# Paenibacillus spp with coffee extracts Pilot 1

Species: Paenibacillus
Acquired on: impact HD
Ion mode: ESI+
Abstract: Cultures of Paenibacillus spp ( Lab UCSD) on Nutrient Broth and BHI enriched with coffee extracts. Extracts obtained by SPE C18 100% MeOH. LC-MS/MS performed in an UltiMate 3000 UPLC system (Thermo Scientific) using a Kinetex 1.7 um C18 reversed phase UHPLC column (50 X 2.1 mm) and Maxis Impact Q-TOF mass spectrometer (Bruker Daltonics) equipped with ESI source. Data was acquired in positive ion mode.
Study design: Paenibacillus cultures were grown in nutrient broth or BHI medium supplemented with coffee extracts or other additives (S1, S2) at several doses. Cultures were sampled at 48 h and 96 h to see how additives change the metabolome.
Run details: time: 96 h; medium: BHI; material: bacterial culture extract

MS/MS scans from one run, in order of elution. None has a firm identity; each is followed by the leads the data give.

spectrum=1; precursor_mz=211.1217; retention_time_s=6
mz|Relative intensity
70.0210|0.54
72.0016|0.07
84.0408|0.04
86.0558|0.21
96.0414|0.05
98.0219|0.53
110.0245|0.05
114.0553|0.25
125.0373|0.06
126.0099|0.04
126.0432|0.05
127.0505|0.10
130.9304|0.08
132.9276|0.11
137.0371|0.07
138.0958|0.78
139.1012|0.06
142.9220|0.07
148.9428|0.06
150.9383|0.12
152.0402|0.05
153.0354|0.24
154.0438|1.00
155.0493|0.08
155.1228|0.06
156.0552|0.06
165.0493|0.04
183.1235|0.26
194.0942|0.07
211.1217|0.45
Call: Unassigned.

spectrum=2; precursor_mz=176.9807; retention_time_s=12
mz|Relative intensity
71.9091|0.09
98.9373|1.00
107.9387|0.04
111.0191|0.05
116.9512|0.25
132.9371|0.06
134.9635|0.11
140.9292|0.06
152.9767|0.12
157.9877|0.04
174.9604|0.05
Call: Reads as inorganic or metal-containing ion.

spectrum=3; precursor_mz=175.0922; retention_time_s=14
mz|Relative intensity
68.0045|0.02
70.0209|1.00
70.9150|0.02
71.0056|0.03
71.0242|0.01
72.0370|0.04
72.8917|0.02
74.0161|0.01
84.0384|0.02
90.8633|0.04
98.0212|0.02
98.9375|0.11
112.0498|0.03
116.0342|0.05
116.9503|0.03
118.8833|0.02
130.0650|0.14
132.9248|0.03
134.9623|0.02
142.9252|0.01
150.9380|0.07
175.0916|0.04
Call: No annotation.

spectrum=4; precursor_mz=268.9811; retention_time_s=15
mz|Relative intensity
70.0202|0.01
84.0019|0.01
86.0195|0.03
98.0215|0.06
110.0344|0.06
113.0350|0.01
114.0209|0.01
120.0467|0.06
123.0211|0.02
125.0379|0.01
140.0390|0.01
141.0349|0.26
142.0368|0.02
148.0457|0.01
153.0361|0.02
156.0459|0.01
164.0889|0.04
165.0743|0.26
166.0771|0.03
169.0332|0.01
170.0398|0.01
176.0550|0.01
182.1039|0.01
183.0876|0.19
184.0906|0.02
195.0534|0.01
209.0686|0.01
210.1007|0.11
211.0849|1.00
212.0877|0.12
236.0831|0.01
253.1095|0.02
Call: Reads as inorganic or metal-containing ion. This scan alone may not settle the call.

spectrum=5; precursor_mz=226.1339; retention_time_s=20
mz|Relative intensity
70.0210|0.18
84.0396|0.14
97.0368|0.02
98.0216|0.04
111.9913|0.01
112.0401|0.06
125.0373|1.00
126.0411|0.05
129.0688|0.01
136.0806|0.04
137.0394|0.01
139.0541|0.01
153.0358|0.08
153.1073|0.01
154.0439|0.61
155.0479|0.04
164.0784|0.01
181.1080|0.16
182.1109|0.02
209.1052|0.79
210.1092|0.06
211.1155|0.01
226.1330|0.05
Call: Ion formula probably C14H16N3+. This scan alone may not settle the call.

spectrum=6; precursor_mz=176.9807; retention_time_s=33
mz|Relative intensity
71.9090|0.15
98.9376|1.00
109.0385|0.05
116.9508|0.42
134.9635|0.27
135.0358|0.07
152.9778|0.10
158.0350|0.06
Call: Reads as inorganic or metal-containing ion.

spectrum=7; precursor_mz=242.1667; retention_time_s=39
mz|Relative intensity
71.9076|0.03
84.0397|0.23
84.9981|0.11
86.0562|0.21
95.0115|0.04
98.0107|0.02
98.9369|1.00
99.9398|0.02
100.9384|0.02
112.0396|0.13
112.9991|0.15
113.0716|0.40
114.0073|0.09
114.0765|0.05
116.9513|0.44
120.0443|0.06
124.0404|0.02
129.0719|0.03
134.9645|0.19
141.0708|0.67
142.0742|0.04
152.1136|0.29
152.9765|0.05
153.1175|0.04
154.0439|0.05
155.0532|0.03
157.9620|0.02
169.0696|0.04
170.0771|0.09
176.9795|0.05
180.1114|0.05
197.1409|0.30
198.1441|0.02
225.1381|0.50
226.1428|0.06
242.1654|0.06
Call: Unassigned.

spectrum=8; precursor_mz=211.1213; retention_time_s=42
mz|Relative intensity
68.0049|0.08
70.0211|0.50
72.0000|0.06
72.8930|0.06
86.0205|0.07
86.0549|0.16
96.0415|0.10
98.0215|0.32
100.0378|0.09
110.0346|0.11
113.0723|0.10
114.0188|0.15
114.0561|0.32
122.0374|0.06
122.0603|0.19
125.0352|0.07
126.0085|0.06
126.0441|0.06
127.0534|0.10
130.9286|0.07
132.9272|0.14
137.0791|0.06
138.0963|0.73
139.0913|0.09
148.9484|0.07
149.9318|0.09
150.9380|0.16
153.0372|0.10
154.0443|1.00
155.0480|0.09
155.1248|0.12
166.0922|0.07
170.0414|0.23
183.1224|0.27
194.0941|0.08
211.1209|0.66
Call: Not annotated.

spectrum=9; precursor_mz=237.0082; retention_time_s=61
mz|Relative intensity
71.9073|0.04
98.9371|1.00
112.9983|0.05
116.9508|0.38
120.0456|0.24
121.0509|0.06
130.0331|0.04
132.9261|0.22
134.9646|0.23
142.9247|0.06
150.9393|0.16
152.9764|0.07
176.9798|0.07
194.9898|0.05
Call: Reads as inorganic or metal-containing ion.

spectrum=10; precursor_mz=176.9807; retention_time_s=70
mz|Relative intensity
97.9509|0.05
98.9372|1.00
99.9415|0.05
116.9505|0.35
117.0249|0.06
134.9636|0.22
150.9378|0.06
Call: Reads as inorganic or metal-containing ion.

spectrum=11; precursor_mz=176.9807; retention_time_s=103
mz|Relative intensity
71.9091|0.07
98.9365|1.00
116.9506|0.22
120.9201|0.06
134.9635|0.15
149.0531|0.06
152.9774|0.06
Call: Reads as inorganic or metal-containing ion.

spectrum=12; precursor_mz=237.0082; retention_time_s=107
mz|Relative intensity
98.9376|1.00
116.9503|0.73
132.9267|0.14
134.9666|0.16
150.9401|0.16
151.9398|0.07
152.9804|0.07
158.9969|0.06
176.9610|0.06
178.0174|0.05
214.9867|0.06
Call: Reads as inorganic or metal-containing ion.

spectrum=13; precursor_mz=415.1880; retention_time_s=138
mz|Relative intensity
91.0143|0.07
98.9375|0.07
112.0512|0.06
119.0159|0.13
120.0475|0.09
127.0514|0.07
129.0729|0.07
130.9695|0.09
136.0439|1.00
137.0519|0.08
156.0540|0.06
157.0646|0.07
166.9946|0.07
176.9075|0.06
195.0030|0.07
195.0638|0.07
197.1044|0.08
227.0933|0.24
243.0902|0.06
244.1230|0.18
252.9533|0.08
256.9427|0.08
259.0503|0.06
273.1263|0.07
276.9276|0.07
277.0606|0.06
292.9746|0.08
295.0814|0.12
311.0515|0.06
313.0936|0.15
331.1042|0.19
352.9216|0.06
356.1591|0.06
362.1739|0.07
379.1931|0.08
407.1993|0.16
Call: Ion formula probably C22H27N2O6+. Much of the strong signal is not assigned to this ion.

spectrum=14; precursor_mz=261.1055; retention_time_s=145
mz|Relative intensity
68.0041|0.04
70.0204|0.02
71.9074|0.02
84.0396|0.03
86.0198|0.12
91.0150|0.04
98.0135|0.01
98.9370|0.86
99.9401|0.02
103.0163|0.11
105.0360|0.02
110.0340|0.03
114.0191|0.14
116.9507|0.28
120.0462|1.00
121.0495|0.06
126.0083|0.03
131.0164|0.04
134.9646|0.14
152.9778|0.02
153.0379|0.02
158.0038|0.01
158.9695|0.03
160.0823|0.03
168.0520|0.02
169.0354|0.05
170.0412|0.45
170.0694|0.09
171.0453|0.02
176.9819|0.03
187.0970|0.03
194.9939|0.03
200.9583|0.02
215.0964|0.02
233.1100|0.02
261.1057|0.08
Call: Precursor loses C3H9NO2 to 170.0412.

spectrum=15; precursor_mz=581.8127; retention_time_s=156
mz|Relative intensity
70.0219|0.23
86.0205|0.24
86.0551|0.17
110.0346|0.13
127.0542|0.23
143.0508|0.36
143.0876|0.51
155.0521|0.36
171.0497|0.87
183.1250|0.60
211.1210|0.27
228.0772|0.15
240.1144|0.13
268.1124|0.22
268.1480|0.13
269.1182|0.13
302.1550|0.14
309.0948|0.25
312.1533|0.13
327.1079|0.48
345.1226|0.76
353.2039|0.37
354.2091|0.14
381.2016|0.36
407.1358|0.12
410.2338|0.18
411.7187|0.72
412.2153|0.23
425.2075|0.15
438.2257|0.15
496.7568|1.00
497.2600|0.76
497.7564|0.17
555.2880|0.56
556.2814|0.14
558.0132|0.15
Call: By mass alone: 127.0542 C10H7+, 110.0346 C4H4N3O+.

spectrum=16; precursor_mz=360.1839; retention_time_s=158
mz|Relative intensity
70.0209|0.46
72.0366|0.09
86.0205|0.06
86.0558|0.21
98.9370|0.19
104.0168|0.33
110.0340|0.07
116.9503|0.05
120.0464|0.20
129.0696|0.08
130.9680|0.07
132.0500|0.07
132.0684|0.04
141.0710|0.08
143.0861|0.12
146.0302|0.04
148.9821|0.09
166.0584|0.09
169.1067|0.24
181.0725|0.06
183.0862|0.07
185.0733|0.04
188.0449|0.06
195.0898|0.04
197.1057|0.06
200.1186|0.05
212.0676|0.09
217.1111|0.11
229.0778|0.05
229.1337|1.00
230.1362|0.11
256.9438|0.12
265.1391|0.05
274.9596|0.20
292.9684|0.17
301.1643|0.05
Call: By mass alone: 143.0861 C11H11+, 129.0696 C10H9+.
